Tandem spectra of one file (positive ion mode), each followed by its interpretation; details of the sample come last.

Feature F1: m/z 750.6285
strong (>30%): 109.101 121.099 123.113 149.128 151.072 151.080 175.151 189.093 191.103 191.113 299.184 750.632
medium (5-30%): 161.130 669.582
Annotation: By mass alone: 149.128 C6H17N2O2+, 109.101 C8H13+. RT 7.2 min. Energy setting: 20.

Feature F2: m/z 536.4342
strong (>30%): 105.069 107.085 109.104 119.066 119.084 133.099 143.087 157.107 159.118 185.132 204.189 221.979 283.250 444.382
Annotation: By mass alone: 159.118 C12H15+, 105.069 C8H9+. RT 7.4 min. Energy setting: 20.

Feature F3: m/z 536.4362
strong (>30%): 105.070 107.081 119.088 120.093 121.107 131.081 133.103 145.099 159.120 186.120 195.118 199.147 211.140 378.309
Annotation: By mass alone: 131.081 C5H11N2O2+, 107.081 C3H11N2O2+, 105.070 C8H9+. RT 7.4 min. Energy setting: 20.

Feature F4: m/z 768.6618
strong (>30%): 151.074 [C9H11O2+] 191.105
medium (5-30%): 109.102 [C8H13+] 111.119 121.107 123.119 135.118 149.135 161.137 163.149 173.131 205.121 [C13H17O2+] 247.165 311.271
Annotation: Ion formula probably C53H86NO2+. This scan alone may not settle the call. Estimated probability 0.80. RT 7.2 min. Energy setting: 20.

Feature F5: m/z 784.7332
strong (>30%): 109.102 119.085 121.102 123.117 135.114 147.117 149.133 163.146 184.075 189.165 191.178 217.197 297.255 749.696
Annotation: By mass alone: 149.133 C11H17+, 147.117 C11H15+, 123.117 C9H15+, 109.102 C8H13+. RT 7.6 min. Energy setting: 20.

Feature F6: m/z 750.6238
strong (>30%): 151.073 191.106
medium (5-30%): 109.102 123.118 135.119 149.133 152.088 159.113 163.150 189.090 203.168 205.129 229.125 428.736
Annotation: By mass alone: 149.133 C11H17+, 109.102 C8H13+. RT 7.2 min. Energy setting: 20.

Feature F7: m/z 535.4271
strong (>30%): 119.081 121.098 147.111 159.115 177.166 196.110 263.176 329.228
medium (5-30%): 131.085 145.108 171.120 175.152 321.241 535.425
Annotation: By mass alone: 145.108 C5H13N4O+, 131.085 C10H11+. RT 7.3 min. Energy setting: 20.

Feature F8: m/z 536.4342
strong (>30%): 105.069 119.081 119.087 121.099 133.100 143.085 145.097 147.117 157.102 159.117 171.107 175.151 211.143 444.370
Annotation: By mass alone: 159.117 C12H15+, 147.117 C11H15+, 145.097 C6H13N2O2+, 143.085 C11H11+, 133.100 C10H13+, 119.081 C4H11N2O2+. RT 7.4 min. Energy setting: 20.

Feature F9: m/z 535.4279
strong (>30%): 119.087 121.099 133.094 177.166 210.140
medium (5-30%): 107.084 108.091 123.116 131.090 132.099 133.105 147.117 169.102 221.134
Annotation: By mass alone: 169.102 C13H13+, 147.117 C11H15+, 123.116 C9H15+, 119.087 C9H11+. RT 7.3 min. Energy setting: 20.

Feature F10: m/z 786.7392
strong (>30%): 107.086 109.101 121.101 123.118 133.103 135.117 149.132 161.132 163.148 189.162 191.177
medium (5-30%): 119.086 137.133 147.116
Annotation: By mass alone: 163.148 C12H19+, 161.132 C12H17+, 149.132 C11H17+, 147.116 C11H15+, 137.133 C10H17+, 123.118 C9H15+, 119.086 C9H11+, 109.101 C8H13+, 107.086 C8H11+. RT 7.5 min. Energy setting: 20.

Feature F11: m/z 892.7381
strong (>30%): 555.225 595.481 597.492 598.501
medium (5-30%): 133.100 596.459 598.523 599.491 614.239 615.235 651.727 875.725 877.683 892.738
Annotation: The ion is C57H98NO6+. RT 7.5 min. Energy setting: 20.

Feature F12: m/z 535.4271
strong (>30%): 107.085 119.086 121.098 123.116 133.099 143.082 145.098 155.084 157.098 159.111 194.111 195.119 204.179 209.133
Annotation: By mass alone: 119.086 C9H11+, 107.085 C8H11+. RT 7.3 min. Energy setting: 20.

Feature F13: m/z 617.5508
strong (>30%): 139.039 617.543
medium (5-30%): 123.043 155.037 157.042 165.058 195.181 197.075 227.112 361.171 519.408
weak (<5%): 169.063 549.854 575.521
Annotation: Tentative formulas, best first: C37H77O4S+ (34% of fragment height). RT 7.1 min. Energy setting: 20.

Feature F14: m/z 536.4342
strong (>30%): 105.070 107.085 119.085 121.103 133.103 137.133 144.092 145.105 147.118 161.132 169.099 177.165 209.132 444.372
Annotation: By mass alone: 161.132 C12H17+, 137.133 C10H17+, 119.085 C9H11+, 107.085 C8H11+, 105.070 C8H9+. RT 7.4 min. Energy setting: 20.

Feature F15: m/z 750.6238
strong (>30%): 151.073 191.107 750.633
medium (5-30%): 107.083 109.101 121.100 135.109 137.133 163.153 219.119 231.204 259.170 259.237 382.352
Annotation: By mass alone: 137.133 C10H17+, 109.101 C8H13+. RT 7.2 min. Energy setting: 20.

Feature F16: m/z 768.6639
strong (>30%): 151.076 [C9H11O2+] 191.105
medium (5-30%): 107.084 109.101 [C8H13+] 121.099 123.120 135.118 149.132 [C11H17+] 152.077 163.150 165.089 192.111 205.121 217.194 [C16H25+]
Annotation: Ion formula probably C53H86NO2+. This scan alone may not settle the call. Estimated probability 0.80. RT 7.2 min. Energy setting: 20.

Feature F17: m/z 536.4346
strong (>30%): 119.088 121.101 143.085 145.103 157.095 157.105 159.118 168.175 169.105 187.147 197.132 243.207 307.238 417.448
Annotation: By mass alone: 168.175 C11H22N+. RT 7.4 min. Energy setting: 20.

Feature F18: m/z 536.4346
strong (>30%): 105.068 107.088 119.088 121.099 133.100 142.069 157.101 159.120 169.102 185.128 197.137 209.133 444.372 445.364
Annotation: By mass alone: 169.102 C13H13+, 157.101 C12H13+, 133.100 C10H13+. RT 7.4 min. Energy setting: 20.

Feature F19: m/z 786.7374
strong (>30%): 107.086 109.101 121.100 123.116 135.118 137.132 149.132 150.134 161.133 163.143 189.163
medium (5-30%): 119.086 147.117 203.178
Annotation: By mass alone: 163.143 C7H19N2O2+, 149.132 C11H17+, 147.117 C11H15+, 137.132 C10H17+, 123.116 C9H15+, 119.086 C9H11+, 109.101 C8H13+, 107.086 C8H11+. RT 7.5 min. Energy setting: 20.

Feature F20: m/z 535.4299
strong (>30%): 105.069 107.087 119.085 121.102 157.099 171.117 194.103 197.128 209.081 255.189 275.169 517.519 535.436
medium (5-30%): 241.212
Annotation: By mass alone: 171.117 C13H15+, 119.085 C9H11+, 105.069 C8H9+. RT 7.1 min. Energy setting: 20.

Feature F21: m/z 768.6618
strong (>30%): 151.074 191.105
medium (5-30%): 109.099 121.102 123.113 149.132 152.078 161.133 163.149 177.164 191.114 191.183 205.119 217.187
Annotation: Ion formula probably C53H86NO2+. This scan alone may not settle the call. RT 7.2 min. Energy setting: 20.

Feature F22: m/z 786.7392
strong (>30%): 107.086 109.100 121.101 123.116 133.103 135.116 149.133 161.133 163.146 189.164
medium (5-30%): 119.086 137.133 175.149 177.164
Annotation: By mass alone: 161.133 C12H17+, 149.133 C11H17+, 137.133 C10H17+, 123.116 C9H15+, 119.086 C9H11+, 109.100 C8H13+, 107.086 C8H11+. RT 7.5 min. Energy setting: 20.

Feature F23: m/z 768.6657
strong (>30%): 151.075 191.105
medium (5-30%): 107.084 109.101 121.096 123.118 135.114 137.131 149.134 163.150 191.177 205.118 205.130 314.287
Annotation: Ion formula probably C53H86NO2+. This scan alone may not settle the call. RT 7.1 min. Energy setting: 20.

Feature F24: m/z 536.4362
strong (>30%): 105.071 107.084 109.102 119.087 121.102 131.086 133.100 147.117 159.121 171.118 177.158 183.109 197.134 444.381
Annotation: By mass alone: 147.117 C11H15+, 131.086 C10H11+, 105.071 C8H9+. RT 7.6 min. Energy setting: 20.

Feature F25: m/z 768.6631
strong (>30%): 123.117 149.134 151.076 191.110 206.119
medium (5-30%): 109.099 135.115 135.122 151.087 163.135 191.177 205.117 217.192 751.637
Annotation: Ion formula probably C53H86NO2+. RT 7.2 min. Energy setting: 20.

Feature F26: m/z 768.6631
strong (>30%): 109.102 [C8H13+] 149.133 [C11H17+] 151.076 [C9H11O2+] 205.116
medium (5-30%): 107.085 [C8H11+] 121.099 135.114 147.120 152.077 152.085 163.144 175.149 [C13H19+] 191.102 245.229
Annotation: Ion formula probably C53H86NO2+. This scan alone may not settle the call. Estimated probability 0.80. RT 7.2 min. Energy setting: 20.

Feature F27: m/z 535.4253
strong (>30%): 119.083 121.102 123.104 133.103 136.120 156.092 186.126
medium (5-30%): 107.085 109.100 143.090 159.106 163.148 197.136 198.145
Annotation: By mass alone: 163.148 C12H19+, 107.085 C8H11+. RT 7.3 min. Energy setting: 20.

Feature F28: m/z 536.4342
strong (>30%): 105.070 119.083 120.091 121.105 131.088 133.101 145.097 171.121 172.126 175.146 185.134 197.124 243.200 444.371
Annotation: By mass alone: 145.097 C6H13N2O2+, 133.101 C10H13+, 105.070 C8H9+. RT 7.4 min. Energy setting: 20.

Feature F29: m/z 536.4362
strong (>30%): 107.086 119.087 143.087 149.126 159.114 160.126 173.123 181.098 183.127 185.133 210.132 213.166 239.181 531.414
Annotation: By mass alone: 107.086 C8H11+. RT 7.4 min. Energy setting: 20.

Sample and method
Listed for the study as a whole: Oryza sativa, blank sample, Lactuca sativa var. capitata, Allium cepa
MS platform: Waters Xevo G2 Q-Tof
Sample metadata: organism: Corchorus olitorius; growth med: soil (promix and vermiculite); tissue: leaf, stem
Dataset: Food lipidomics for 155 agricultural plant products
